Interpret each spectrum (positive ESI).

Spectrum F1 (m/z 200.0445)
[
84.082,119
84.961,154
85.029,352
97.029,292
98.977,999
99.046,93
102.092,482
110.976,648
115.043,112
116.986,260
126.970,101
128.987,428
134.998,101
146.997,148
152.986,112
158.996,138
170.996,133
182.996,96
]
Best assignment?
Reads as calcium adduct ion (CaC4H13N2O3Na+). Confidence 0.69. It comes off at 17 s.

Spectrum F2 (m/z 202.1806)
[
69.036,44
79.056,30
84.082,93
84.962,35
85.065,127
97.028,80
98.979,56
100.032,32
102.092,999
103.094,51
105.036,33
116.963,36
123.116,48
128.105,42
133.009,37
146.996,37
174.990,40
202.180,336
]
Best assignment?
Likely 4-Hydroxy-1-(2-hydroxyethyl)-2,2,6,6-tetramethylpiperidine, CC1(C)CC(O)CC(C)(C)N1CCO (C11H23NO2, [M+H]+). Likely class: Piperidines. Confidence 0.75. It comes off at 19 s.
Annotated peaks: 84.082 = C5H10N+ tetrahydropyridinium (piperidine type); 85.065 = C5H9O+ (loss of C6H15NO); 102.092 = C5H12NO+ (loss of C6H12O); 123.116 = C9H15+ (loss of C2H9NO2); 202.180 = C11H24NO2+ (precursor)
Candidates for C11H23NO2 [M+H]+, with the chance of each: 4-Hydroxy-1-(2-hydroxyethyl)-2,2,6,6-tetramethylpiperidine, CC1(C)CC(O)CC(C)(C)N1CCO 75%; 1-hydroxy-2,2,6-trimethyl-6-propylpiperidin-4-ol, CCCC1(C)CC(O)CC(C)(C)N1O 3%; not listed 22%

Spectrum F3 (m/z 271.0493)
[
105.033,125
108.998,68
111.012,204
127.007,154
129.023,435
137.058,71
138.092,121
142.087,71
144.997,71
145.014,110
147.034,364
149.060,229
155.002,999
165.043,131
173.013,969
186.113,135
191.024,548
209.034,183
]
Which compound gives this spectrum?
Reads as metal adduct ion. Confidence 0.62. It comes off at 27 s.

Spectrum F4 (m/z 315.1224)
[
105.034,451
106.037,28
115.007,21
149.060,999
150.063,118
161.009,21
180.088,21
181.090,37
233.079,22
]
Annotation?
Tentatively Diethylene glycol dibenzoate, O=C(OCCOCCOC(=O)c1ccccc1)c1ccccc1 (C18H18O5, [M+H]+). Confidence 0.66. It comes off at 35 s.
Annotated peaks: 105.034 = C7H5O+; 149.060 = C9H9O2+ (loss of C9H10O3)
Candidates for C18H18O5 [M+H]+, with the chance of each: Diethylene glycol dibenzoate, O=C(OCCOCCOC(=O)c1ccccc1)c1ccccc1 66%; not listed 34%

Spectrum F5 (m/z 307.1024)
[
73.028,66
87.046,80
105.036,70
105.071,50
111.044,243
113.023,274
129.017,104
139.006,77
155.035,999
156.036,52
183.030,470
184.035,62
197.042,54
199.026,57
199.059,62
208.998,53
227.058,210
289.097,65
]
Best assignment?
Low-mass fragments fit 87.046 C4H7O2+, 73.028 C3H5O2+. No formula scored well. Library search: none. It comes off at 37 s.

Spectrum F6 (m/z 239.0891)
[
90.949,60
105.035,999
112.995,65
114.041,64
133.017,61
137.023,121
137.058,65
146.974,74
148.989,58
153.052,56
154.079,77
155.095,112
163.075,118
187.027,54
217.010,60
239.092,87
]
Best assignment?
No formula scored well. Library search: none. It comes off at 51 s.

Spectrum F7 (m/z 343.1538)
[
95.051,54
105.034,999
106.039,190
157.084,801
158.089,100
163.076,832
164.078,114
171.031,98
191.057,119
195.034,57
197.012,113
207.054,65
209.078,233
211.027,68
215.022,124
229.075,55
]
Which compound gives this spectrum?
Tentatively Di(propylene glycol) dibenzoate, CC(COCC(C)OC(=O)c1ccccc1)OC(=O)c1ccccc1 or a related isomer (C20H22O5, [M+H]+). This scan alone may not settle the call. Confidence 0.57. It comes off at 60 s.
Annotated peaks: 95.051 = C6H7O+; 105.034 = C7H5O+; 163.076 = C10H11O2+ (loss of C10H12O3); 171.031 = C7H7O5+ (loss of C13H16)
Candidates for C20H22O5 [M+H]+, with the chance of each: Di(propylene glycol) dibenzoate, CC(COCC(C)OC(=O)c1ccccc1)OC(=O)c1ccccc1 23%; 2-(2-benzoyloxypropoxy)propyl benzoate, CC(COC(=O)c1ccccc1)OCC(C)OC(=O)c1ccccc1 11%; 3-(3-benzoyloxypropoxy)propyl benzoate, O=C(OCCCOCCCOC(=O)c1ccccc1)c1ccccc1 5%; not listed 61%

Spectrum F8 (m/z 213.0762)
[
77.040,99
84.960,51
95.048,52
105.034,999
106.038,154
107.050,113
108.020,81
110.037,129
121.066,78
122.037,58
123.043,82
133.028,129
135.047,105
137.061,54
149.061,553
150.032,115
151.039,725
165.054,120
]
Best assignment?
C10H13O5+; most likely C10H12O5 as [M+H]+. No structure assigned. Confidence 0.90. It comes off at 67 s.
Annotated peaks: 77.040 = C6H5+ (loss of C4H8O5); 95.048 = C6H7O+ (loss of C4H6O4); 105.034 = C7H5O+ (loss of C3H8O4); 107.050 = C7H7O+ (loss of C3H6O4); 121.066 = C8H9O+ (loss of C2H4O4); 123.043 = C7H7O2+ (loss of C3H6O3); 133.028 = C8H5O2+ (loss of C2H8O3); 137.061 = C8H9O2+ (loss of C2H4O3); 149.061 = C9H9O2+ (loss of CH2O2 + H2O); 151.039 = C8H7O3+ (loss of C2H6O2); 165.054 = C9H9O3+ (loss of CH4O2)

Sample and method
Mass spectrometer: maXis
Material: swab
Title: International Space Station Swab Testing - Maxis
